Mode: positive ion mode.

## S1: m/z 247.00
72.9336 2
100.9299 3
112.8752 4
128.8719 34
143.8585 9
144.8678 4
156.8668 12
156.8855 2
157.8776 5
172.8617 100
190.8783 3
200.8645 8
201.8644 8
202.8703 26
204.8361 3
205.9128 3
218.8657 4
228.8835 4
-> Likely inorganic or metal-containing ion. RT 1194 s.

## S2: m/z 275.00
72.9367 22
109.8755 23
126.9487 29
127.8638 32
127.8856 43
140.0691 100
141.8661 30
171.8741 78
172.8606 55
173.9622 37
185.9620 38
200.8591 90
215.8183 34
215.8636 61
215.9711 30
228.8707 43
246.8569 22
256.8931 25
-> Likely inorganic or metal-containing ion. A better scan would help confirm this. RT 1194 s.

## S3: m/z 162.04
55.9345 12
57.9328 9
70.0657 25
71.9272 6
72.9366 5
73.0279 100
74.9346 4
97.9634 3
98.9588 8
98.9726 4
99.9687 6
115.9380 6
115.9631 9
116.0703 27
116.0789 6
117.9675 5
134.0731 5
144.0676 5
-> Small ions: 73.0279 C3H5O2+. No formula scored well. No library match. RT 1194 s.

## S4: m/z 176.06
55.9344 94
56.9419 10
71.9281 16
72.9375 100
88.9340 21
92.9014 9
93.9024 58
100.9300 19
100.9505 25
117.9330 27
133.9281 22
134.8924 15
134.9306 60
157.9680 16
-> Likely inorganic or metal-containing ion. RT 1194 s.

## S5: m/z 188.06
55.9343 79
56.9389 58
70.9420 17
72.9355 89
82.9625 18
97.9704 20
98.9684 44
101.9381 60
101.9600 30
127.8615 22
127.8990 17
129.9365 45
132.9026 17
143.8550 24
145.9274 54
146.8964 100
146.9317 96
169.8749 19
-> Likely inorganic or metal-containing ion. A better scan would help confirm this. RT 1194 s.

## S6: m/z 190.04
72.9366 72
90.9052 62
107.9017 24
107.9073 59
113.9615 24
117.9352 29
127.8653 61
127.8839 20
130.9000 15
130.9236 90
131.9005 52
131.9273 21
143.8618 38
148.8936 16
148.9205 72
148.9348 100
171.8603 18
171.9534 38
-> Likely inorganic or metal-containing ion. A better scan would help confirm this. RT 1194 s.

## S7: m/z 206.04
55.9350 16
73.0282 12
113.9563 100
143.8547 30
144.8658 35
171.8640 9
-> Likely inorganic or metal-containing ion. RT 1195 s.

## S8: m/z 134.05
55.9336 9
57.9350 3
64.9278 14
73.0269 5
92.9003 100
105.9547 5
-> Likely inorganic or metal-containing ion. RT 1195 s.

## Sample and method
Organism or sample type: Mus musculus
Mass spectrometer: ABI Sciex 5600 TripleTOF
Sample: genotype: wild type; treatment: none (chow diet); material: serum; chromatography: Reversed phase; ACQUITY UPLC BEH C18 (100 x 2.1mm,1.7um)
Study: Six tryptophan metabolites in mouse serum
